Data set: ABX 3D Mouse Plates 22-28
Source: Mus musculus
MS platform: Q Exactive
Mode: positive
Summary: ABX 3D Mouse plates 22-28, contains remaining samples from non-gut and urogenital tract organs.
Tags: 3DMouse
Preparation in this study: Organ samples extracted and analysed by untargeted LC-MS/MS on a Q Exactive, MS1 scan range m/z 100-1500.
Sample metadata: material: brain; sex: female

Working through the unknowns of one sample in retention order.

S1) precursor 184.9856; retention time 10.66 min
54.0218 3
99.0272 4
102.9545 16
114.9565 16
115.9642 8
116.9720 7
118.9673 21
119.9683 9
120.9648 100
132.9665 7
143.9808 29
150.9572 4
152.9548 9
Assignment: Likely inorganic or metal-containing ion.

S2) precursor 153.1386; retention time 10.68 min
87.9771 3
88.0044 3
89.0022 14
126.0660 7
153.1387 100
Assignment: Ion formula probably C9H17N2+. This scan alone may not settle the call.

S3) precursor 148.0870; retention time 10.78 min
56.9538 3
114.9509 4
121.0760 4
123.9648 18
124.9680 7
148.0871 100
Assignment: Losses from the precursor: HCN to 121.0760. Composition C8H10N3+; not identified further. This scan alone may not settle the call.

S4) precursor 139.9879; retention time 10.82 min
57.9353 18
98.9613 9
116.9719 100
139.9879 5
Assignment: Likely inorganic or metal-containing ion.

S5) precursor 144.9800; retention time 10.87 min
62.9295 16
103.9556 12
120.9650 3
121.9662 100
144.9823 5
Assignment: Likely inorganic or metal-containing ion. This scan alone may not settle the call.

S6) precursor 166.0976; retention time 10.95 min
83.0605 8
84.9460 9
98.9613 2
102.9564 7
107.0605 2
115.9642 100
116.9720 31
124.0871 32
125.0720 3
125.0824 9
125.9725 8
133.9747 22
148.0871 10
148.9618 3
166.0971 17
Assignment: Losses from the precursor: C2H2O to 124.0871. Ion formula probably C8H12N3O+. This scan alone may not settle the call. Some main peaks are unassigned, so the spectrum may be mixed.

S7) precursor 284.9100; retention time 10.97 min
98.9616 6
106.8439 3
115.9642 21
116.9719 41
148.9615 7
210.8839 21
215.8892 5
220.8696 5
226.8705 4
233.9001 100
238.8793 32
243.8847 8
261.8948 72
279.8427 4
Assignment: Likely inorganic or metal-containing ion.

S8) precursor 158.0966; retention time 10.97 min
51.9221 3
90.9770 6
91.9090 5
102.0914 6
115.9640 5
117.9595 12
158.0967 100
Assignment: Likely inorganic or metal-containing ion. This scan alone may not settle the call.

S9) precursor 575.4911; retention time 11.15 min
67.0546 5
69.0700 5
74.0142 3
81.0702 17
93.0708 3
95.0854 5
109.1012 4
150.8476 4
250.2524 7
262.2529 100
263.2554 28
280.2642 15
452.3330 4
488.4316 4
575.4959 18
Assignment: Tentatively N-[2-(hexadecanoylamino)ethyl]hexadecanamide, CCCCCCCCCCCCCCCC(=O)NCCNC(=O)CCCCCCCCCCCCCCC or a related isomer (C34H68N2O2, [M+K]+). This ion alone may not settle the call.

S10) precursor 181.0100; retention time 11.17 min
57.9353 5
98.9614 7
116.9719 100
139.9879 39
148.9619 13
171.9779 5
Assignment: Likely inorganic or metal-containing ion.

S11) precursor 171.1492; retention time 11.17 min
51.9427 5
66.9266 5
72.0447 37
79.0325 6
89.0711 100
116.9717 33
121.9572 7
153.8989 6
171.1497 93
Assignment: [M+H]+ of C9H18N2O; best candidate, uncertain: 3-Cyclohexyl-1,1-dimethylurea, CN(C)C(=O)NC1CCCCC1.
Chance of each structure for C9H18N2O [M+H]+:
3-Cyclohexyl-1,1-dimethylurea, CN(C)C(=O)NC1CCCCC1: 56%
other: 44%

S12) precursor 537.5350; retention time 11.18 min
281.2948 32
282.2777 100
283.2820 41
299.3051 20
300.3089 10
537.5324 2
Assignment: Composition C34H69N2O2+; not identified further. This scan alone may not settle the call.

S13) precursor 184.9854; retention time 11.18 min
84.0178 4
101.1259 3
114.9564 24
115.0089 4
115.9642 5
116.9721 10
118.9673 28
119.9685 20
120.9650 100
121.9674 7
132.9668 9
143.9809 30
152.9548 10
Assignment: Likely inorganic or metal-containing ion.

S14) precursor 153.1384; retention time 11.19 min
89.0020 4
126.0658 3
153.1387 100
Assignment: Ion formula probably C9H17N2+. This scan alone may not settle the call.

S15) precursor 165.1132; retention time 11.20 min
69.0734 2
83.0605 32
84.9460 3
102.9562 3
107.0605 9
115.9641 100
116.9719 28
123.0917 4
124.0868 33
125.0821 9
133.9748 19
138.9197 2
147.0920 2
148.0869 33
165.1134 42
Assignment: Losses from the precursor: NH3 to 148.0869. Ion formula probably C8H13N4+. Some main peaks are unassigned, so the spectrum may be mixed.

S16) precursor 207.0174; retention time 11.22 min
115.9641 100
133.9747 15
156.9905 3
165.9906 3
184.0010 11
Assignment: Likely inorganic or metal-containing ion.

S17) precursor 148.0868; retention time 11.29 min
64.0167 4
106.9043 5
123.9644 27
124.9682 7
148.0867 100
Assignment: Composition C8H10N3+; not identified further. This scan alone may not settle the call.

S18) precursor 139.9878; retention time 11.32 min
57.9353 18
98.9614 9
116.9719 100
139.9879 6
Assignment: Likely inorganic or metal-containing ion.

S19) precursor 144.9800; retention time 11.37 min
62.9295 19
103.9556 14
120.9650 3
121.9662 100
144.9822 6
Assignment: Likely inorganic or metal-containing ion. This scan alone may not settle the call.

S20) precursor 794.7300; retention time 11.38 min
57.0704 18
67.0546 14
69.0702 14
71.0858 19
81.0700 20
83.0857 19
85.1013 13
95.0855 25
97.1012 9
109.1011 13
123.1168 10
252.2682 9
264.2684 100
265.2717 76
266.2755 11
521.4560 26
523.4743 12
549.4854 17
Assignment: Low-mass fragments fit 109.1011 C8H13+, 95.0855 C7H11+, 83.0857 C6H11+, 81.0700 C6H9+, 71.0858 C5H11+, 69.0702 C5H9+, 67.0546 C5H7+, 57.0704 C4H9+.

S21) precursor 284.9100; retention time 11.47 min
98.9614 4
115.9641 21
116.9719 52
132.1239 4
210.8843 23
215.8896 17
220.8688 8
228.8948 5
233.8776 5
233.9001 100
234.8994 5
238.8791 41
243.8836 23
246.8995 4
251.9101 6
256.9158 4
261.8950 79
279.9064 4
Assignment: Likely inorganic or metal-containing ion.

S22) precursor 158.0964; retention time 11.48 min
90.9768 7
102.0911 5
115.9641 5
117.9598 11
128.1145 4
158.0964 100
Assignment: Likely inorganic or metal-containing ion. This scan alone may not settle the call.

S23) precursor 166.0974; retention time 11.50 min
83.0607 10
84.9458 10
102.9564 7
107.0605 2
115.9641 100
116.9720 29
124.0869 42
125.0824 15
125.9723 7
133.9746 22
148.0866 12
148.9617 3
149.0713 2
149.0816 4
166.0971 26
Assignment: Losses from the precursor: H2O to 148.0866, C2H2O to 124.0869. Composition C8H12N3O+; not identified further. This scan alone may not settle the call. Some main peaks are unassigned, so the spectrum may be mixed.

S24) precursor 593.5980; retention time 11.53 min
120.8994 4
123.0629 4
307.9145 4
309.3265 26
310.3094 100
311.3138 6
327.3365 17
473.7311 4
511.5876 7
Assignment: Main product ions: 327.3365 C20H43N2O+, 309.3265 C20H41N2+. Composition C38H77N2O2+; not identified further.

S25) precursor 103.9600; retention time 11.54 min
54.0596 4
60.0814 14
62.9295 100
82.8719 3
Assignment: Likely inorganic or metal-containing ion. This scan alone may not settle the call.
